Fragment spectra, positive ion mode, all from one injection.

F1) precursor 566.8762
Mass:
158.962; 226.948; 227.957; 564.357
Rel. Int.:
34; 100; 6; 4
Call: Likely inorganic or metal-containing ion. Estimated probability 0.80. Observed at 8.2 min.

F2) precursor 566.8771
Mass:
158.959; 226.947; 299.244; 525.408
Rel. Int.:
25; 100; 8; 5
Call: Likely inorganic or metal-containing ion. A better scan would help confirm this. Estimated probability 0.63. Observed at 7.5 min.

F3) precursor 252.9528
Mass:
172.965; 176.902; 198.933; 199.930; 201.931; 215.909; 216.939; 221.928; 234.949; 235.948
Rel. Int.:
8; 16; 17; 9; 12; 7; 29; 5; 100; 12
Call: Likely inorganic or metal-containing ion. Estimated probability 0.80. Observed at 9.8 min.

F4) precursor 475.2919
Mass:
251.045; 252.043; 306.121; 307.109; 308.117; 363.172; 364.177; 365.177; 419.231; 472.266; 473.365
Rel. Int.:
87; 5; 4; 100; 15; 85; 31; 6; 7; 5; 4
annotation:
C12H12O4P+; -; -; C16H20O4P+; -; C20H28O4P+; -; -; C24H36O4P+ (C4H8 lost); -; -
Call: [M+H]+ of C28H43O4P; best candidate, uncertain: bis(2,4-ditert-butylphenyl) hydrogen phosphate, CC(C)(C)c1ccc(OP(=O)(O)Oc2ccc(C(C)(C)C)cc2C(C)(C)C)c(C(C)(C)C)c1. Class: Organic phosphoric acids and derivatives. Estimated probability 0.57. Observed at 4.4 min.
Possible structures for C28H43O4P [M+H]+ (probability): bis(2,4-ditert-butylphenyl) hydrogen phosphate, CC(C)(C)c1ccc(OP(=O)(O)Oc2ccc(C(C)(C)C)cc2C(C)(C)C)c(C(C)(C)C)c1 57%; something else 43%

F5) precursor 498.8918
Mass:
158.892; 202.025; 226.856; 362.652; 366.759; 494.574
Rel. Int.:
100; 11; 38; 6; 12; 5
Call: Likely inorganic or metal-containing ion. A better scan would help confirm this. Estimated probability 0.67. Observed at 8.6 min.

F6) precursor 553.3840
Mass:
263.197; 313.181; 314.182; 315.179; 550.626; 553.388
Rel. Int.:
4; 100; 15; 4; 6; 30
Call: C30H58NaO5S+; most likely C30H58O5S as [M+Na]+. No structure assigned. Estimated probability 0.71. Observed at 5.8 min.
Possible structures for C30H58O5S [M+Na]+ (probability): Didodecyl 3,3'-sulphinylbispropionate, CCCCCCCCCCCCOC(=O)CC[S+]([O-])CCC(=O)OCCCCCCCCCCCC 37%; something else 63%

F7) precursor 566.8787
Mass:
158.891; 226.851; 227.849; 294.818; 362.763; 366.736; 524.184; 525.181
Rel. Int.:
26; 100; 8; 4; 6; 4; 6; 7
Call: Likely inorganic or metal-containing ion. Estimated probability 0.80. Observed at 7.7 min.

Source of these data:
Study organism: Multiple
Instrument: micrOTOF-Q II
Preparation in this study: Ethyl acetate extracts of isolate cultures; LC-MS on micrOTOF-Q II.
Run details: extract: ethyl acetate; strain: isolate 261
Accession: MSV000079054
